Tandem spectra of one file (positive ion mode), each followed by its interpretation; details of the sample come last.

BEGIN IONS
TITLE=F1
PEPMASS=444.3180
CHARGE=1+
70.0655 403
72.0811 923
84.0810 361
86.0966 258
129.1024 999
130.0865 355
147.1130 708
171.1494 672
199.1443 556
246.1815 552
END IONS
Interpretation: Fragments with one fitting formula: 171.1494 C9H19N2O+, 147.1130 C6H15N2O2+, 130.0865 C6H12NO2+, 129.1024 C6H13N2O+, 86.0966 C5H12N+, 84.0810 C5H10N+, 72.0811 C4H10N+, 70.0655 C4H8N+. Ranked ion formulas (unconfirmed): C21H42N5O5+, score 0.41. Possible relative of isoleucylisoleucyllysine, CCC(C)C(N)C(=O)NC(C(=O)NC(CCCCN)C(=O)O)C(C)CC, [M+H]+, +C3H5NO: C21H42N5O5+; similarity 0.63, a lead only. RT 0.4 min.

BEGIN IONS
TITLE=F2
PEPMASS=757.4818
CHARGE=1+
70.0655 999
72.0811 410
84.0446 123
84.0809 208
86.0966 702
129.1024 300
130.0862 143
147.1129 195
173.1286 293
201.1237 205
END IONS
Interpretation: Fragments with one fitting formula: 173.1286 C8H17N2O2+, 147.1129 C6H15N2O2+, 130.0862 C6H12NO2+, 129.1024 C6H13N2O+, 86.0966 C5H12N+, 84.0809 C5H10N+, 84.0446 C4H6NO+, 72.0811 C4H10N+, 70.0655 C4H8N+. RT 3.0 min.

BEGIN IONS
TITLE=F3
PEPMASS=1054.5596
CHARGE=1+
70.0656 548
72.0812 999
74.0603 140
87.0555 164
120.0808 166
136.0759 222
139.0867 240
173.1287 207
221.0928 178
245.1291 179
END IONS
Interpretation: Fragments with one fitting formula: 173.1287 C8H17N2O2+, 139.0867 C7H11N2O+, 136.0759 C8H10NO+, 120.0808 C8H10N+, 87.0555 C3H7N2O+, 74.0603 C3H8NO+, 72.0812 C4H10N+, 70.0656 C4H8N+. RT 2.6 min.

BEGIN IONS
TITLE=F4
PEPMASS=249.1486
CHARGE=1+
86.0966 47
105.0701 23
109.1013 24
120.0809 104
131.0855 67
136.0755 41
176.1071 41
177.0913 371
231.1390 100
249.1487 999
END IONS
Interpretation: Losses from the precursor: H2O to 231.1390. Fragments with one fitting formula: 131.0855 C10H11+, 109.1013 C8H13+, 105.0701 C8H9+, 86.0966 C5H12N+. RT 3.1 min.

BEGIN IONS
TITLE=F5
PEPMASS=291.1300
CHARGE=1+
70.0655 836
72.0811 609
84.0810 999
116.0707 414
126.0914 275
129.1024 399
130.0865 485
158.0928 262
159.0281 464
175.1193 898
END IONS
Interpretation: Tentatively Argininosuccinic acid, N=C(NCCCC(N)C(=O)O)NC(CC(=O)O)C(=O)O (C10H18N4O6, [M+H]+). Class: Carboxylic acids and derivatives. RT 0.3 min.
Ranked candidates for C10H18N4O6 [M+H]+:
  Argininosuccinic acid, N=C(NCCCC(N)C(=O)O)NC(CC(=O)O)C(=O)O, p=0.70
  other, p=0.30
Fragment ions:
  m/z 70.0655 C4H8N+
  m/z 72.0811 C4H10N+
  m/z 84.0810 C5H10N+
  m/z 116.0707 C5H10NO2+
  m/z 126.0914 C7H12NO+
  m/z 129.1024 C6H13N2O+
  m/z 130.0865 C6H12NO2+
  m/z 158.0928 C6H12N3O2+
  m/z 175.1193 C6H15N4O2+

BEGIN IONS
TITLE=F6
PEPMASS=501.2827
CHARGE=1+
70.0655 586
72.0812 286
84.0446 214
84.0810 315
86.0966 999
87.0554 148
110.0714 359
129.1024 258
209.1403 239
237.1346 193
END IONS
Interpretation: Fragments with one fitting formula: 129.1024 C6H13N2O+, 110.0714 C5H8N3+, 87.0554 C3H7N2O+, 86.0966 C5H12N+, 84.0810 C5H10N+, 84.0446 C4H6NO+, 72.0812 C4H10N+, 70.0655 C4H8N+. RT 2.5 min.

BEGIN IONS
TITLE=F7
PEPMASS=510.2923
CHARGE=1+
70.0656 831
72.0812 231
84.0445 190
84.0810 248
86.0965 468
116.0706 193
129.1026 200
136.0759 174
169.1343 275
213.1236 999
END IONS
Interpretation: Ion formula probably C22H41N5NaO7+. This ion alone may not settle the call. RT 2.0 min.
Fragment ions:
  m/z 70.0656 C4H8N+
  m/z 72.0812 C4H10N+
  m/z 84.0445 C4H6NO+
  m/z 84.0810 C5H10N+
  m/z 86.0965 C5H12N+
  m/z 116.0706 C5H10NO2+
  m/z 129.1026 C6H13N2O+
  m/z 136.0759 C8H10NO+
  m/z 169.1343 C9H17N2O+
  m/z 213.1236 C10H17N2O3+

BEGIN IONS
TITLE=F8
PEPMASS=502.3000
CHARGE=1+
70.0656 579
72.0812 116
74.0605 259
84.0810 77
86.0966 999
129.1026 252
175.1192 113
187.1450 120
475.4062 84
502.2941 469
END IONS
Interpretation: Ion C21H40N7O7+, likely [M+H]+ of C21H39N7O7; structure open. A better scan would help confirm this. RT 1.6 min.
Fragment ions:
  m/z 70.0656 C4H8N+
  m/z 72.0812 C4H10N+
  m/z 74.0605 C3H8NO+
  m/z 84.0810 C5H10N+
  m/z 86.0966 C5H12N+
  m/z 129.1026 C6H13N2O+
  m/z 175.1192 C6H15N4O2+
  m/z 187.1450 C9H19N2O2+
  m/z 502.2941 C21H40N7O7+ (precursor)

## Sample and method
Sample origin: Mus musculus
Instrument: Q Exactive
Run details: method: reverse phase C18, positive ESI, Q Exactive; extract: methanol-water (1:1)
Study: ABX 3D Mouse Plates 1-16
Keywords: 3DMouse
